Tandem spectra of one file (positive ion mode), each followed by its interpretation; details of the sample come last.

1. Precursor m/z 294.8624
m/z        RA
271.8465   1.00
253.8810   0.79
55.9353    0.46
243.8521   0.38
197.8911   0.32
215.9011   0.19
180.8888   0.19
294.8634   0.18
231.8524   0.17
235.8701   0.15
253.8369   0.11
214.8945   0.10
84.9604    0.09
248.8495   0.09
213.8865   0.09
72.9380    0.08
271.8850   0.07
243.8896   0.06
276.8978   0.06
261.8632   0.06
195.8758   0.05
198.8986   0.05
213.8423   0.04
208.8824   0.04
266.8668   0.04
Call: Likely inorganic or metal-containing ion. Confidence 0.80. RT = 6.4 min

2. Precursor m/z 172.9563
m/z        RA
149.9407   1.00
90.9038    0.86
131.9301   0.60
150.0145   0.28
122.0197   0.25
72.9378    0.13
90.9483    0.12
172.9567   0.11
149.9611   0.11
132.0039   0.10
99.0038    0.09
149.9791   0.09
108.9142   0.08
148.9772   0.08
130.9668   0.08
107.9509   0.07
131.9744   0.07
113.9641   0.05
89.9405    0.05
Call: Likely inorganic or metal-containing ion. Confidence 0.80. RT = 6.4 min

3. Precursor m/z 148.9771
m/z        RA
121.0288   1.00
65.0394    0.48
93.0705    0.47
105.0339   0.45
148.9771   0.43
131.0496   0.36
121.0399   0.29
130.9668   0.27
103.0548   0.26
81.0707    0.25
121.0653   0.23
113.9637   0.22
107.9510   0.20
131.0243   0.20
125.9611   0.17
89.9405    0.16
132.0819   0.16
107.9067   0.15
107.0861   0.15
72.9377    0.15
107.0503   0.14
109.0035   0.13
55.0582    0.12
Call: Likely inorganic or metal-containing ion. This scan alone may not settle the call. Confidence 0.77. RT = 6.4 min

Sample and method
Organism or sample type: Mus musculus
Instrument: Q Exactive Plus
Method: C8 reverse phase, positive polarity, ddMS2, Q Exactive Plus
Latitude and longitude as deposited: 35.19 N, 97.44 W
Health: influenza
Material: lung tissue
Treatment: influenza A virus infection
Extract: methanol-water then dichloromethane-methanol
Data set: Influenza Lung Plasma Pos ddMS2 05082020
